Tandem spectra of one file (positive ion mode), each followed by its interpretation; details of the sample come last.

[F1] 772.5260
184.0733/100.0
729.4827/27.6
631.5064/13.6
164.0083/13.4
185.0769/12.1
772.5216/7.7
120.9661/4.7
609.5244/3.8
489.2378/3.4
Tentative composition C43H76NNaO7P+. Likely class: Glycerophospholipids. Estimated probability 0.76. It comes off at 55.8 min.
Peak formulas, by exact mass: 772.5216: C43H76NNaO7P+ precursor; 729.4827: C41H71NaO7P+ (C2H5N lost); 164.0083: C2H8NNaO4P+

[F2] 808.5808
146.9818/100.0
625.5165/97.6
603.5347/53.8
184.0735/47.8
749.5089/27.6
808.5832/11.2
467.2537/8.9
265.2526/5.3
A weak lead: PC 36:2, C44H84NO8P, [M+Na]+. This scan alone may not settle the call. Estimated probability 0.64. It comes off at 55.9 min.
Peak formulas, by exact mass: 808.5832: C44H84NNaO8P+ precursor; 749.5089: C41H75NaO8P+ (C3H9N lost); 467.2537: C23H41NaO6P+; 265.2526: C18H33O+; 146.9818: C2H5NaO4P+

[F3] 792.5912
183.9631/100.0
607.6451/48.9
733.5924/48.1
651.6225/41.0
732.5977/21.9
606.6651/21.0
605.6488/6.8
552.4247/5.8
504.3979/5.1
A weak lead: PC 38:4, C46H84NO8P, [M+H-H2O]+. This scan alone may not settle the call. Estimated probability 0.66. It comes off at 56.0 min.
Peak formulas, by exact mass: 733.5924: C45H82O5P+ (CHNO2 lost); 183.9631: C2H3NO7P+

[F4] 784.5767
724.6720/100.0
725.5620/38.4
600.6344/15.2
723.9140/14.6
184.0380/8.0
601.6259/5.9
Tentative composition C42H82NNaO8P+. The selected precursor is its M+2 isotope peak. It comes off at 56.0 min.

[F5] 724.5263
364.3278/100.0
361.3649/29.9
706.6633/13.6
Tentative composition C41H75NO7P+. This scan alone may not settle the call. It comes off at 56.0 min.

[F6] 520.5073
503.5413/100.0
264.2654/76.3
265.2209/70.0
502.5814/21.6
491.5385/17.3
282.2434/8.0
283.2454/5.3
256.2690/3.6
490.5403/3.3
Tentative composition C34H66NO2+. Much of the strong signal is not assigned to this ion. It comes off at 56.0 min.

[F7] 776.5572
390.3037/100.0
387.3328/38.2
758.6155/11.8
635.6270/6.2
Composition C45H79NO7P+; not identified further. Likely class: Glycerophospholipids. This scan alone may not settle the call. Estimated probability 0.96. It comes off at 56.1 min.

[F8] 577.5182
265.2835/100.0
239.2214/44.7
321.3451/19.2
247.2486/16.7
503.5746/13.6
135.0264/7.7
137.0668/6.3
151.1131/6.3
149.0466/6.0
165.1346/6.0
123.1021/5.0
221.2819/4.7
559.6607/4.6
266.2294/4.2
Tentative composition C37H69O4+. This scan alone may not settle the call. It comes off at 56.1 min.

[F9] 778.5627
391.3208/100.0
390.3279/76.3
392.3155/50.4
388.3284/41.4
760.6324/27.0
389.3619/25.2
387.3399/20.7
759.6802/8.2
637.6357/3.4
Tentative composition C45H79NO7P+. The selected precursor is its M+2 isotope peak. Estimated probability 0.68. It comes off at 56.1 min.

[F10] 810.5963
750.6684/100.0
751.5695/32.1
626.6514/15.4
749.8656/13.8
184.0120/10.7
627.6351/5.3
Tentative composition C46H85NO8P+. This scan alone may not settle the call. Much of the strong signal is not assigned to this ion. It comes off at 56.2 min.

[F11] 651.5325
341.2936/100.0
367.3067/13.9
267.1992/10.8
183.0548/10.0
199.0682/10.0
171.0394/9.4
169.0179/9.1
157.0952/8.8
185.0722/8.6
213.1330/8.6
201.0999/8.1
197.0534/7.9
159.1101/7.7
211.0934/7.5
Composition C43H71O4+; not identified further. This scan alone may not settle the call. Much of the strong signal is not assigned to this ion. It comes off at 56.3 min.

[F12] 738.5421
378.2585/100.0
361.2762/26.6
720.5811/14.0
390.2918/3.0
Tentative composition C42H77NO7P+. It comes off at 56.4 min.

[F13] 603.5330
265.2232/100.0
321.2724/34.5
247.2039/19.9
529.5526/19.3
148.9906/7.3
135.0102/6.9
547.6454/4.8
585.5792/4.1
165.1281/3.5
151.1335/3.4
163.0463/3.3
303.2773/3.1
Composition C39H71O4+; not identified further. This scan alone may not settle the call. It comes off at 56.4 min.

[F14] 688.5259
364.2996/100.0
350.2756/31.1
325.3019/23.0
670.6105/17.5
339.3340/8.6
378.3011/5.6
Likely formula C38H74NO7P ([M+H]+, ion C38H75NO7P+). Likely class: Glycerophospholipids. This scan alone may not settle the call. Estimated probability 0.93. It comes off at 56.5 min.
Peak formulas, by exact mass: 378.3011: C23H40NO3+; 364.2996: C26H38N+

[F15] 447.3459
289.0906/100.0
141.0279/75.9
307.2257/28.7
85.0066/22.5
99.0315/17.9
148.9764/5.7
Likely formula C28H46O4 ([M+H]+, ion C28H47O4+). Much of the strong signal is not assigned to this ion. It comes off at 56.5 min.

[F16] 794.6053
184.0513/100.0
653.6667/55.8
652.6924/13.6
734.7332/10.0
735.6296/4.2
A weak lead: PC 38:3, C46H86NO8P, [M+H-H2O]+. This scan alone may not settle the call. Estimated probability 0.67. It comes off at 56.6 min.

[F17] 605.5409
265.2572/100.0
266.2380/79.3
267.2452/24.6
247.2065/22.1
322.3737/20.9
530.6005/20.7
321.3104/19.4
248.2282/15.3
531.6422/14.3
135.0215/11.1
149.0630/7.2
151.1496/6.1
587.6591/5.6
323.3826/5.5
Tentative composition C39H71O4+. The selected precursor is its M+2 isotope peak. It comes off at 56.7 min.

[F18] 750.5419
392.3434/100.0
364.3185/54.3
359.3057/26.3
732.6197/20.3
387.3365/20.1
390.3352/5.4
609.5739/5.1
Composition C43H77NO7P+; not identified further. Likely class: Glycerophospholipids. This scan alone may not settle the call. Estimated probability 0.98. It comes off at 56.7 min.
Peak formulas, by exact mass: 390.3352: C25H44NO2+

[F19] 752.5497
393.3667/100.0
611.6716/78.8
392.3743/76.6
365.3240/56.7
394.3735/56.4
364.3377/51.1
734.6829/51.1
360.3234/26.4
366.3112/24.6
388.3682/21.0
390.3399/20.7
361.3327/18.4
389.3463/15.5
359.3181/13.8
Tentative composition C43H77NO7P+. The selected precursor is its M+2 isotope peak. It comes off at 56.7 min.

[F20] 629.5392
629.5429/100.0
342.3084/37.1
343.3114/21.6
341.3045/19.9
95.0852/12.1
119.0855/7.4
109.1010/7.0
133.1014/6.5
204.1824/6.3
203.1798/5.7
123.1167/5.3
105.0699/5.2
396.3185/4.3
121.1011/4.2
Tentative composition C41H71O4+. The selected precursor is its M+2 isotope peak. Estimated probability 0.51. It comes off at 56.9 min.

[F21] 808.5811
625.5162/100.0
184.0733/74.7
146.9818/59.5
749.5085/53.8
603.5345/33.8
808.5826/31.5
Tentative composition C44H84NNaO8P+. Likely class: Glycerophospholipids. Estimated probability 0.77. It comes off at 57.0 min.
Peak formulas, by exact mass: 808.5826: C44H84NNaO8P+ precursor; 749.5085: C41H75NaO8P+ (C3H9N lost); 146.9818: C2H5NaO4P+

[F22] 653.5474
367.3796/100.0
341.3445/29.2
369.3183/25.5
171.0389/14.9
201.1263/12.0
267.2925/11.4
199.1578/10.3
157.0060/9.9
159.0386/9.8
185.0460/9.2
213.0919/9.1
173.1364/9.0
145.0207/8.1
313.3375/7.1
Composition C43H73O4+; not identified further. This scan alone may not settle the call. It comes off at 57.1 min.

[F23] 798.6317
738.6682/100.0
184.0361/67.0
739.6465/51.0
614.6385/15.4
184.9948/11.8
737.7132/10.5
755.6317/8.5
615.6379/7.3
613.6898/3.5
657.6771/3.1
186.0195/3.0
Tentative composition C46H89NO7P+. This scan alone may not settle the call. It comes off at 57.3 min.

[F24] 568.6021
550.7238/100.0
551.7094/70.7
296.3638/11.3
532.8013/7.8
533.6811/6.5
Tentative composition C37H78NO2+. It comes off at 57.3 min.

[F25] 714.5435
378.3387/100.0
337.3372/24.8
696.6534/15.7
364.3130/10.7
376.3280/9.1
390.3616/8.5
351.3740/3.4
Tentative composition C40H77NO7P+. This scan alone may not settle the call. It comes off at 57.3 min.

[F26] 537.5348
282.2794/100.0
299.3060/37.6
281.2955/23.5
[M+H]+ of C34H68N2O2; probably N-[2-(hexadecanoylamino)ethyl]hexadecanamide, CCCCCCCCCCCCCCCC(=O)NCCNC(=O)CCCCCCCCCCCCCCC or a near isomer. Estimated probability 0.73. It comes off at 57.4 min.
Peak formulas, by exact mass: 299.3060: C18H39N2O+; 282.2794: C18H36NO+; 281.2955: C18H37N2+
Candidates for C34H68N2O2 [M+H]+, with the chance of each: N-[2-(hexadecanoylamino)ethyl]hexadecanamide, CCCCCCCCCCCCCCCC(=O)NCCNC(=O)CCCCCCCCCCCCCCC: 73%; 2-hexyl-N-[2-(2-hexyldecanoylamino)ethyl]decanamide, CCCCCCCCC(CCCCCC)C(=O)NCCNC(=O)C(CCCCCC)CCCCCCCC: 4%; none of these: 23%

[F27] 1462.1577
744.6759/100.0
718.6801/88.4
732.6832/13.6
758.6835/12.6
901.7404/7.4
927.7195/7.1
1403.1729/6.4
Tentative composition C80H164N2NaO14P2+. This ion alone may not settle the call. Much of the strong signal is not assigned to this ion. It comes off at 57.4 min.

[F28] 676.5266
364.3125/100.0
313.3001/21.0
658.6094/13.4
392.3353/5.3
Tentative composition C37H75NO7P+. Estimated probability 0.79. It comes off at 57.5 min.

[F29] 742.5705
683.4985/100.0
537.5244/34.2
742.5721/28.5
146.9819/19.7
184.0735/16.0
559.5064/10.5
Tentative composition C40H82NNaO7P+. Likely class: Glycerophospholipids. Estimated probability 0.71. It comes off at 57.6 min.
Peak formulas, by exact mass: 742.5721: C40H82NNaO7P+ precursor; 683.4985: C37H73NaO7P+ (C3H9N lost); 537.5244: C35H69O3+; 146.9819: C2H5NaO4P+

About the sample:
Species: Homo sapiens
Mass spectrometer: LTQ Orbitrap Velos
Preparation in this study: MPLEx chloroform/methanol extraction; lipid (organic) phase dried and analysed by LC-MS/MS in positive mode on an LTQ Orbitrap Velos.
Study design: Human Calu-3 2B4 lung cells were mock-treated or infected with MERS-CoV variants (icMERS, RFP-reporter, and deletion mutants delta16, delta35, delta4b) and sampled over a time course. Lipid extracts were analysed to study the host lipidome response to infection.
Time: 7 hours
Method: lipidomics, positive mode
Treatment: MERS-CoV delta4b mutant infection
Material: Calu-3 2B4 cells
Title: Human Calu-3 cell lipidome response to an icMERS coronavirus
